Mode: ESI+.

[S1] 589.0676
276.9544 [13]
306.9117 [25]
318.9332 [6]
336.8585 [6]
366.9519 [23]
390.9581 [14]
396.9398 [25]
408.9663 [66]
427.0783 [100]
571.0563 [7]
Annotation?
Reads as inorganic or metal-containing ion. RT 15.2 min. Collision energy 35.

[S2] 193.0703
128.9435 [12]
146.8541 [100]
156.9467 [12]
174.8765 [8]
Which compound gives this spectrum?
Tentative composition C7H13O6+. This scan alone may not settle the call. Much of the strong signal is not assigned to this ion. The spectrum may be mixed. RT 14.0 min. Collision energy 35.

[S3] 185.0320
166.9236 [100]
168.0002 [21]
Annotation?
Reads as inorganic or metal-containing ion. This scan alone may not settle the call. RT 11.7 min. Collision energy 35.

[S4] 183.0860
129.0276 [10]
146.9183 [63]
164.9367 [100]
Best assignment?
Tentative composition C6H15O6+. This scan alone may not settle the call. Much of the strong signal is not assigned to this ion. The spectrum may be mixed. RT 12.8 min. Collision energy 35.

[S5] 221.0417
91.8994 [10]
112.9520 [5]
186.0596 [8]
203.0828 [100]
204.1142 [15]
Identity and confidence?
Tentative composition C6H14KO6+. Another ion of the same compound would help confirm this. Much of the strong signal is not assigned to this ion. RT 12.2 min. Collision energy 35.

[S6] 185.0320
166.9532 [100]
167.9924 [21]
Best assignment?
Reads as inorganic or metal-containing ion. This scan alone may not settle the call. RT 11.7 min. Collision energy 35.

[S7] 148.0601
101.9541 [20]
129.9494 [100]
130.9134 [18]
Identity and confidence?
Tentative composition C5H10NO4+. Much of the strong signal is not assigned to this ion. RT 12.0 min. Collision energy 35.

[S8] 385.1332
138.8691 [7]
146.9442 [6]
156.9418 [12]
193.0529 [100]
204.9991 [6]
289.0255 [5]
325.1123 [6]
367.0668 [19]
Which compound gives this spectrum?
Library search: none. Formula: undetermined. RT 13.5 min. Collision energy 35.

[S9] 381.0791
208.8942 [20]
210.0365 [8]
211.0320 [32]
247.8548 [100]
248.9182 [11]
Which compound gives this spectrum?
Reads as inorganic or metal-containing ion. The spectrum may be mixed. RT 11.7 min. Collision energy 35.

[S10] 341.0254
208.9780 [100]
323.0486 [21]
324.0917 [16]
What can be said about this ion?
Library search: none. Candidate ion formulas, none certain: C13H13N2O5S2+ 0.09. RT 11.7 min. Collision energy 35.

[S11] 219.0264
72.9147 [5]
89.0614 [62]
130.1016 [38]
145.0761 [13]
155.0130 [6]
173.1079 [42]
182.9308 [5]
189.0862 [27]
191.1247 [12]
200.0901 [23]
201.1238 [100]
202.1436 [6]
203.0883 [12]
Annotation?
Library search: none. Formula: undetermined. RT 11.7 min. Collision energy 35.

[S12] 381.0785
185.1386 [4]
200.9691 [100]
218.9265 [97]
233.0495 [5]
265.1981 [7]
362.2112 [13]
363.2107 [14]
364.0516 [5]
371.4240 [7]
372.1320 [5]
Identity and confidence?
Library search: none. Candidate ion formulas, none certain: C13H23N2O5P2S+ 0.33. RT 13.9 min. Collision energy 35.

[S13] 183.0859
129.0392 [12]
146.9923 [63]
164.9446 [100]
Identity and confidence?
Tentative composition C6H15O6+. This scan alone may not settle the call. Much of the strong signal is not assigned to this ion. The spectrum may be mixed. RT 12.2 min. Collision energy 35.

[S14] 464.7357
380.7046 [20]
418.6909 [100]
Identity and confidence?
Reads as inorganic or metal-containing ion. This scan alone may not settle the call. RT 11.4 min. Collision energy 35.

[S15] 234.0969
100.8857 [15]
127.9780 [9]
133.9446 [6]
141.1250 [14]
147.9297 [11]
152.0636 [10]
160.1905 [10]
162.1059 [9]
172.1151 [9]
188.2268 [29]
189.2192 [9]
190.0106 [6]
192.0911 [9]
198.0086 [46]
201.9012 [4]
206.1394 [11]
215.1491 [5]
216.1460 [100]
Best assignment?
Tentative composition C9H16NO6+. Another ion of the same compound would help confirm this. Much of the strong signal is not assigned to this ion. RT 13.5 min. Collision energy 35.

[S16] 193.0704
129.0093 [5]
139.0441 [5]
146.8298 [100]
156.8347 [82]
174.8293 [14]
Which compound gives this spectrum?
Tentative composition C7H13O6+. Much of the strong signal is not assigned to this ion. RT 13.5 min. Collision energy 35.

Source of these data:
Listed for the study as a whole: Petroselinum crispum, blank sample
Acquired on: LTQ-FT (Thermo Fisher Scientific)
Run details: organism: Petroselinum crispum; cultivar: Paramount; tissue: shoot; treatment: greenhouse grown
Title: LC-MS analysis of parsley
Repository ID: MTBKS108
